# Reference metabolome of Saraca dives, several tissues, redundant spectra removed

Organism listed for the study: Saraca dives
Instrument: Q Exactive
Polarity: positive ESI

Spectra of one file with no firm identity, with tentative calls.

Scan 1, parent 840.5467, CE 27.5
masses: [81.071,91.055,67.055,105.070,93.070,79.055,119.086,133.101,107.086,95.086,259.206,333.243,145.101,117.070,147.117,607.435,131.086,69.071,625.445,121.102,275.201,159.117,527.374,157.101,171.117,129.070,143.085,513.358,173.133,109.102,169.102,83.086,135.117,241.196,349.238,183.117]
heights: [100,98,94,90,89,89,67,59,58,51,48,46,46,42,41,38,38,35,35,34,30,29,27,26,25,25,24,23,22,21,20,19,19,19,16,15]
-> By mass alone: 173.133 C13H17+, 171.117 C13H15+, 169.102 C13H13+, 159.117 C12H15+, 157.101 C12H13+, 147.117 C11H15+, 145.101 C11H13+, 143.085 C11H11+, 135.117 C10H15+, 133.101 C10H13+, 131.086 C10H11+, 129.070 C10H9+, 121.102 C9H13+, 119.086 C9H11+, 117.070 C9H9+, 109.102 C8H13+, 107.086 C8H11+, 105.070 C8H9+, 95.086 C7H11+, 93.070 C7H9+, 91.055 C7H7+. Formula: undetermined. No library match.

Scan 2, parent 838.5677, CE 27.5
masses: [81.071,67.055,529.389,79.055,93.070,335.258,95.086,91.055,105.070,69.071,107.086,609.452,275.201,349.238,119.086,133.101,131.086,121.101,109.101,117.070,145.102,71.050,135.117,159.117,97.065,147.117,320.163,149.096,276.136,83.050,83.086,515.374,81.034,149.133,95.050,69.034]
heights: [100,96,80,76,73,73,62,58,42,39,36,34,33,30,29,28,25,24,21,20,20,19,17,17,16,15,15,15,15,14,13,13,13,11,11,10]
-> By mass alone: 159.117 C12H15+, 149.133 C11H17+, 149.096 C10H13O+, 147.117 C11H15+, 145.102 C11H13+, 135.117 C10H15+, 133.101 C10H13+, 131.086 C10H11+, 121.101 C9H13+, 119.086 C9H11+, 117.070 C9H9+, 109.101 C8H13+, 107.086 C8H11+, 105.070 C8H9+, 95.086 C7H11+, 93.070 C7H9+, 91.055 C7H7+. Formula: undetermined. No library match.

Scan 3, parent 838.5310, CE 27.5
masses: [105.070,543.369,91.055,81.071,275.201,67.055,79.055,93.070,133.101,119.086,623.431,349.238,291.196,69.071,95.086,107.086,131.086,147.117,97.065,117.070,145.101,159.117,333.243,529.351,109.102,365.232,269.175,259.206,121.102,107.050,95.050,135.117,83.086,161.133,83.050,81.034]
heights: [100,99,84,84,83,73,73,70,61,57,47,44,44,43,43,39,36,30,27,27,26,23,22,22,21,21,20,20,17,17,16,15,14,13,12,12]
label: ["C8H9+","C33H51O6+","C7H7+","C6H9+","C18H27O2+","C5H7+","C6H7+","C7H9+","C10H13+","C9H11+",null,"C21H33O4+","C18H27O3+","C5H9+","C7H11+","C8H11+","C10H11+","C11H15+","C6H9O+","C9H9+","C11H13+","C12H15+","C21H33O3+","C32H49O6+","C8H13+","C21H33O5+","C15H25O4+","C18H27O+","C9H13+","C7H7O+","C6H7O+","C10H15+","C6H11+","C12H17+","C5H7O+","C5H5O+"]
-> Best ion formula, uncertain: C45H76NO13+. Confidence 0.51.

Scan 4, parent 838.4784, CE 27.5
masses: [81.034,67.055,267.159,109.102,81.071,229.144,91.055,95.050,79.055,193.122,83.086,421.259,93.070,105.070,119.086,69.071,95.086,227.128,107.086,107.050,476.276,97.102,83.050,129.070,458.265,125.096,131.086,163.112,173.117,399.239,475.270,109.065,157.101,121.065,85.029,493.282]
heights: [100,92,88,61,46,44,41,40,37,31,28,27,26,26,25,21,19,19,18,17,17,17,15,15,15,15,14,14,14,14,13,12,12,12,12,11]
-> By mass alone: 173.117 C9H17O3+, 163.112 C11H15O+, 157.101 C12H13+, 131.086 C10H11+, 129.070 C10H9+, 125.096 C8H13O+, 121.065 C8H9O+, 119.086 C9H11+, 109.102 C8H13+, 109.065 C7H9O+, 107.086 C8H11+, 107.050 C7H7O+, 105.070 C8H9+, 97.102 C7H13+, 95.086 C7H11+, 95.050 C6H7O+, 93.070 C7H9+, 91.055 C7H7+, 85.029 C4H5O2+, 81.071 C6H9+. Formula: undetermined. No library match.

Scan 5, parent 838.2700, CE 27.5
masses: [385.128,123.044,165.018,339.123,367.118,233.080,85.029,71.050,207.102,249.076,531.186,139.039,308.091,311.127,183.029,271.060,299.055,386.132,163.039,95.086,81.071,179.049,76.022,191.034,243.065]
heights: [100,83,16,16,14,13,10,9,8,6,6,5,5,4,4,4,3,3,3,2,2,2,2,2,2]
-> By mass alone: 139.039 C7H7O3+, 123.044 C7H7O2+, 85.029 C4H5O2+. Formula: undetermined. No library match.

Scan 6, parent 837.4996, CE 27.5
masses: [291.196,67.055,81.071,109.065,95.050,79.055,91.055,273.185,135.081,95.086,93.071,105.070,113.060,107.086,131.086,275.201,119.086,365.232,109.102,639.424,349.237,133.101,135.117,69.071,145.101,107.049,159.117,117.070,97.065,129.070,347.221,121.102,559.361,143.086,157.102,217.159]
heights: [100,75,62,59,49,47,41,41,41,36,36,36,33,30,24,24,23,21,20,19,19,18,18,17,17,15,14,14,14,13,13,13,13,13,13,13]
label: ["C18H27O3+","C5H7+","C6H9+","C7H9O+","C6H7O+","C6H7+","C7H7+","C18H25O2+","C9H11O+","C7H11+","C7H9+","C8H9+","C6H9O2+","C8H11+","C10H11+","C18H27O2+","C9H11+","C21H33O5+","C8H13+","C39H59O7+","C21H33O4+","C10H13+","C10H15+","C5H9+","C11H13+","C7H7O+","C12H15+","C9H9+","C6H9O+","C10H9+","C21H31O4+","C9H13+",null,"C11H11+","C12H13+","C15H21O+"]
-> Best ion formula, uncertain: C45H73O14+. Confidence 0.88.

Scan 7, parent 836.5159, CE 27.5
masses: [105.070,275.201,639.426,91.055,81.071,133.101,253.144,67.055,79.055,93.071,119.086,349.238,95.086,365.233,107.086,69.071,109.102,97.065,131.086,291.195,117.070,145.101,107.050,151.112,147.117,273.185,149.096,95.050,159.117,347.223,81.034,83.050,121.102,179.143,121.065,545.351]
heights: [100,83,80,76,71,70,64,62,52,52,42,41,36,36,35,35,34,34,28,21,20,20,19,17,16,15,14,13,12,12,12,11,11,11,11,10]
label: ["C8H9+","C18H27O2+","C39H59O7+","C7H7+","C6H9+","C10H13+","C14H21O4+","C5H7+","C6H7+","C7H9+","C9H11+","C21H33O4+","C7H11+","C21H33O5+","C8H11+","C5H9+","C8H13+","C6H9O+","C10H11+","C18H27O3+","C9H9+","C11H13+","C7H7O+","C10H15O+","C11H15+","C18H25O2+","C10H13O+","C6H7O+","C12H15+","C21H31O4+","C5H5O+","C5H7O+","C9H13+","C12H19O+","C8H9O+",null]
-> Ion C45H74NO13+, likely [M+NH4]+ of C45H70O13; structure open. Confidence 0.87.

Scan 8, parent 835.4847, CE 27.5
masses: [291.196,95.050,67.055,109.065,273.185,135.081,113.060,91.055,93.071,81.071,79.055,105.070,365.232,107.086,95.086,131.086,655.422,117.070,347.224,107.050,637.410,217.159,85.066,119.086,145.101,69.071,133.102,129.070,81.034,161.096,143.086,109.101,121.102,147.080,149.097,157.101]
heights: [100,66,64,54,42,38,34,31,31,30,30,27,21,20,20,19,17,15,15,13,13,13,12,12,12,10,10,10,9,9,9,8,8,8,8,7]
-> Neutral losses: C6H12O6 to 655.422. By mass alone: 157.101 C12H13+, 149.097 C10H13O+, 145.101 C11H13+, 143.086 C11H11+, 135.081 C9H11O+, 133.102 C10H13+, 131.086 C10H11+, 129.070 C10H9+, 121.102 C9H13+, 119.086 C9H11+, 117.070 C9H9+, 113.060 C6H9O2+, 109.101 C8H13+, 109.065 C7H9O+, 107.086 C8H11+, 107.050 C7H7O+, 105.070 C8H9+, 95.086 C7H11+, 95.050 C6H7O+, 93.071 C7H9+. Formula: undetermined. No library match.

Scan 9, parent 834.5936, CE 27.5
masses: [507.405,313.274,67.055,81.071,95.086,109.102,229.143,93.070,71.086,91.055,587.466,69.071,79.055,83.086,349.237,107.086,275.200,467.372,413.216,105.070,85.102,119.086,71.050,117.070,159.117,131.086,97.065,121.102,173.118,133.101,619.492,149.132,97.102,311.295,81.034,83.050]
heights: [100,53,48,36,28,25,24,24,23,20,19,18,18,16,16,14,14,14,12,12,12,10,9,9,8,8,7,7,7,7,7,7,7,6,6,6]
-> By mass alone: 173.118 C9H17O3+, 159.117 C12H15+, 149.132 C11H17+, 133.101 C10H13+, 131.086 C10H11+, 121.102 C9H13+, 119.086 C9H11+, 117.070 C9H9+, 109.102 C8H13+, 107.086 C8H11+, 105.070 C8H9+, 97.102 C7H13+, 97.065 C6H9O+, 95.086 C7H11+, 93.070 C7H9+, 91.055 C7H7+. Formula: undetermined. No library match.

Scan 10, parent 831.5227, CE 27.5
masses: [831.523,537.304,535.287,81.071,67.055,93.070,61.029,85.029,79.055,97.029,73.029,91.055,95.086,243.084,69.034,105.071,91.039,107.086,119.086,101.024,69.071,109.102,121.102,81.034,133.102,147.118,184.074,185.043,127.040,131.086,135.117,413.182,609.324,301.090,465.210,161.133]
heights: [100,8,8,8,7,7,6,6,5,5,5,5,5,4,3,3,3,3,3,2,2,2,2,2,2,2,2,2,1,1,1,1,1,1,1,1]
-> By mass alone: 161.133 C12H17+, 147.118 C11H15+, 135.117 C10H15+, 133.102 C10H13+, 131.086 C10H11+, 127.040 C6H7O3+, 121.102 C9H13+, 119.086 C9H11+, 109.102 C8H13+, 107.086 C8H11+, 105.071 C8H9+, 101.024 C4H5O3+, 97.029 C5H5O2+, 95.086 C7H11+, 93.070 C7H9+, 91.055 C7H7+, 91.039 C3H7O3+, 85.029 C4H5O2+, 81.071 C6H9+. Formula: undetermined. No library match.

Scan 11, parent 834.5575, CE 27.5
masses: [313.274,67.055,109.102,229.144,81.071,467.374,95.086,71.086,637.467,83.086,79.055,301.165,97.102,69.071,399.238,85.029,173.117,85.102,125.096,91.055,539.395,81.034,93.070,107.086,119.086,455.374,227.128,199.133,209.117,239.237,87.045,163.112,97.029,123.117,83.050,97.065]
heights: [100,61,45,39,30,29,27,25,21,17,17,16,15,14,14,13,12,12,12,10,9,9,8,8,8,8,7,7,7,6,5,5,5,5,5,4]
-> By mass alone: 173.117 C9H17O3+, 125.096 C8H13O+, 119.086 C9H11+, 109.102 C8H13+, 107.086 C8H11+, 97.102 C7H13+, 95.086 C7H11+, 93.070 C7H9+. Formula: undetermined. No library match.

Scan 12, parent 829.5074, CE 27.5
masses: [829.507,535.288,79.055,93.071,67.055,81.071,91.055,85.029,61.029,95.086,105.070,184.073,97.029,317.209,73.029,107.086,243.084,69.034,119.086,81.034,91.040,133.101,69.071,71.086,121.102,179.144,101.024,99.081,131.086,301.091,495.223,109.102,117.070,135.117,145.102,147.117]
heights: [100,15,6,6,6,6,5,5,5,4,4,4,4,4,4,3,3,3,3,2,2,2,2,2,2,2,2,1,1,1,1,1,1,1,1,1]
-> By mass alone: 147.117 C11H15+, 145.102 C11H13+, 135.117 C10H15+, 131.086 C10H11+, 121.102 C9H13+, 119.086 C9H11+, 117.070 C9H9+, 109.102 C8H13+, 107.086 C8H11+, 105.070 C8H9+, 101.024 C4H5O3+, 99.081 C6H11O+, 97.029 C5H5O2+, 95.086 C7H11+, 93.071 C7H9+, 91.055 C7H7+, 91.040 C3H7O3+. Formula: undetermined. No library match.

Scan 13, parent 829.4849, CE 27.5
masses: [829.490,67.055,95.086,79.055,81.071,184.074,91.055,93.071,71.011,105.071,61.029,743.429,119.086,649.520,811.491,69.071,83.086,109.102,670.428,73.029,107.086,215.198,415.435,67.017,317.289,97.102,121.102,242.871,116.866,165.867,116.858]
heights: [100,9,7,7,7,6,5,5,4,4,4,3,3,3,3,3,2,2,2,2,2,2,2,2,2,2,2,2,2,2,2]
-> By mass alone: 119.086 C9H11+, 109.102 C8H13+, 107.086 C8H11+, 97.102 C7H13+, 95.086 C7H11+, 93.071 C7H9+, 91.055 C7H7+, 83.086 C6H11+, 81.071 C6H9+. Formula: undetermined. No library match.

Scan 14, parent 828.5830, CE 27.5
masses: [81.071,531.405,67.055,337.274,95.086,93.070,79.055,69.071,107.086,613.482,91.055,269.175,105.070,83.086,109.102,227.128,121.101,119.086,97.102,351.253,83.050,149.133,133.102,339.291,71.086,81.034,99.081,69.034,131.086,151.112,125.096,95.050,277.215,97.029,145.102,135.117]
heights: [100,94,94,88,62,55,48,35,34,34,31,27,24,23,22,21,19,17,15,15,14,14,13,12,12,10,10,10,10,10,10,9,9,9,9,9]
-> By mass alone: 151.112 C10H15O+, 149.133 C11H17+, 145.102 C11H13+, 135.117 C10H15+, 133.102 C10H13+, 131.086 C10H11+, 125.096 C8H13O+, 121.101 C9H13+, 119.086 C9H11+, 109.102 C8H13+, 107.086 C8H11+, 105.070 C8H9+, 99.081 C6H11O+, 97.102 C7H13+, 97.029 C5H5O2+, 95.086 C7H11+, 95.050 C6H7O+, 93.070 C7H9+, 91.055 C7H7+, 83.086 C6H11+, 83.050 C5H7O+. Formula: undetermined. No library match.

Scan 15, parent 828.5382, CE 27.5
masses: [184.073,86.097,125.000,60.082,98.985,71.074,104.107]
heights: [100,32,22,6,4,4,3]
label: ["C5H15NO4P+","C5H12N+","C2H6O4P+","C3H10N+","H4O4P+",null,null]
-> Best ion formula, uncertain: C44H79NO11P+. Confidence 0.87.

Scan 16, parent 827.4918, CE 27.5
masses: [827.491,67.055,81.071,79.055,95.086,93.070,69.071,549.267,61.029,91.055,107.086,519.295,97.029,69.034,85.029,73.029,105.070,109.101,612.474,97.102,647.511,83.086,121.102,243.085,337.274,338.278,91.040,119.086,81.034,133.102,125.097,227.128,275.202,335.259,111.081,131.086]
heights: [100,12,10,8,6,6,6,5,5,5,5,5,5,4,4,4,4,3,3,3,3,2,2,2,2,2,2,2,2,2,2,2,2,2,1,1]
label: ["C45H72NaO12+ (precursor)","C5H7+","C6H9+","C6H7+","C7H11+","C7H9+","C5H9+","C27H42NaO10+","C2H5O2+","C7H7+","C8H11+",null,"C5H5O2+","C4H5O+","C4H5O2+","C3H5O2+","C8H9+","C8H13+",null,"C7H13+",null,"C6H11+","C9H13+","C9H16NaO6+","C21H37O3+",null,"C3H7O3+","C9H11+","C5H5O+","C10H13+","C8H13O+","C12H19O4+","C18H27O2+","C21H35O3+","C7H11O+","C10H11+"]
-> Ion C45H72NaO12+, likely [M+Na]+ of C45H72O12; structure open. Confidence 0.76.
